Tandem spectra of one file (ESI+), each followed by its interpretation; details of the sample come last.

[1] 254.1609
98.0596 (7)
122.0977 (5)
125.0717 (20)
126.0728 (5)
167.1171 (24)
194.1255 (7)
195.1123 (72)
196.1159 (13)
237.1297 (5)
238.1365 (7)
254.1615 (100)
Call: [M+H]+ of C11H19N5O2; a weak lead is Verpacamide A, NC(N)=NCCCC1NC(=O)C2CCCN2C1=O or something close to it. Retention time: 59 s.
Possible structures for C11H19N5O2 [M+H]+ (probability): Verpacamide A, NC(N)=NCCCC1NC(=O)C2CCCN2C1=O, p=0.68 | other, p=0.32
Peak assignments: 254.1615: precursor | 195.1123: C10H15N2O2+ loss of CH5N3 | 167.1171: C9H15N2O+ loss of C2H5N3O | 125.0717: C6H9N2O+ | 122.0977: C8H12N+ | 98.0596: C5H8NO+

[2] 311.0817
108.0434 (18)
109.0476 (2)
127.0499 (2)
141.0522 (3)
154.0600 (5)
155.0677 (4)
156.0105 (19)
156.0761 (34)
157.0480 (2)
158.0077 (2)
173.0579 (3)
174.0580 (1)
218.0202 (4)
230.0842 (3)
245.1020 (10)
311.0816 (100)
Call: [M+H]+ of C12H14N4O4S, probably Sulfadimethoxine, COc1cc(NS(=O)(=O)c2ccc(N)cc2)nc(OC)n1. Retention time: 292 s.
Possible structures for C12H14N4O4S [M+H]+ (probability): Sulfadimethoxine, COc1cc(NS(=O)(=O)c2ccc(N)cc2)nc(OC)n1, p=0.78 | sulphamoprine, COc1cc(OC)nc(NS(=O)(=O)c2ccc(N)cc2)n1, p=0.09 | Sulfadoxine, COc1ncnc(NS(=O)(=O)c2ccc(N)cc2)c1OC, p=0.05 | other, p=0.08
Peak assignments: 311.0816: precursor | 245.1020: C12H13N4O2+ loss of H2O2S | 174.0580: C7H12NO2S+ | 156.0761: C6H10N3O2+ (*Nc1cc(OC)nc(OC)n1) | 156.0105: C6H6NO2S+ (*S(=O)(=O)c1ccc(N)cc1) | 154.0600: C6H8N3O2+ (*Nc1cc(OC)nc(OC)n1) | 127.0499: C5H7N2O2+ | 108.0434: C6H6NO+

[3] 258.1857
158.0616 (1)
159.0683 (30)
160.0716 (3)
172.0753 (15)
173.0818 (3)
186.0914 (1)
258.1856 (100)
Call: [M+H]+ of C17H23NO; best candidate, uncertain: 2-n-octyl-4-hydroxyquinoline, CCCCCCCCc1cc(=O)c2ccccc2[nH]1. Retention time: 403 s.
Possible structures for C17H23NO [M+H]+ (probability): 2-n-octyl-4-hydroxyquinoline, CCCCCCCCc1cc(=O)c2ccccc2[nH]1, p=0.63 | 2-(6-methylheptyl)-1H-quinolin-4-one, CC(C)CCCCCc1cc(=O)c2ccccc2[nH]1, p=0.05 | 2-(4-methylheptyl)-1H-quinolin-4-one, CCCC(C)CCCc1cc(=O)c2ccccc2[nH]1, p=0.04 | other, p=0.28
Peak assignments: 258.1856: precursor | 186.0914: C12H12NO+ loss of C5H12 | 172.0753: C11H10NO+ loss of C6H14

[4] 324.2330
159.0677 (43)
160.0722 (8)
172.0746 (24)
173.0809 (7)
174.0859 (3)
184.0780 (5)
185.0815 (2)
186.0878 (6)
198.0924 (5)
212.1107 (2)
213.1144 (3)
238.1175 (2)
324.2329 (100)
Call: Best ion formula, uncertain: C22H30NO+. Retention time: 476 s.
Peak assignments: 324.2329: precursor | 198.0924: C13H12NO+ | 172.0746: C11H10NO+

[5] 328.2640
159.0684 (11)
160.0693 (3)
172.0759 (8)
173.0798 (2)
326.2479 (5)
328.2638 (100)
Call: [M+H]+ of C22H33NO; a weak lead is 2-Tridecyl-1H-quinolin-4-one, CCCCCCCCCCCCCc1cc(=O)c2ccccc2[nH]1 or something close to it. Retention time: 544 s.
Possible structures for C22H33NO [M+H]+ (probability): 2-Tridecyl-1H-quinolin-4-one, CCCCCCCCCCCCCc1cc(=O)c2ccccc2[nH]1, p=0.60 | 3-dodecyl-2-methyl-1H-quinolin-4-one, CCCCCCCCCCCCc1c(C)[nH]c2ccccc2c1=O, p=0.04 | other, p=0.36
Peak assignments: 328.2638: precursor | 172.0759: C11H10NO+

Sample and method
The study covers: Pseudomonas, Stenotrophomonas, Achromobacter
MS platform: maXis
Study design: Microbial isolates from cystic fibrosis lungs (Pseudomonas, Stenotrophomonas, Achromobacter) were profiled by LC-MS. Runs include cultures on different media, with no defined treatment comparison.
Health: cystic fibrosis lung isolate
Material: bacterial culture
Data set: MicrobialIsolates CFlungs
Accession: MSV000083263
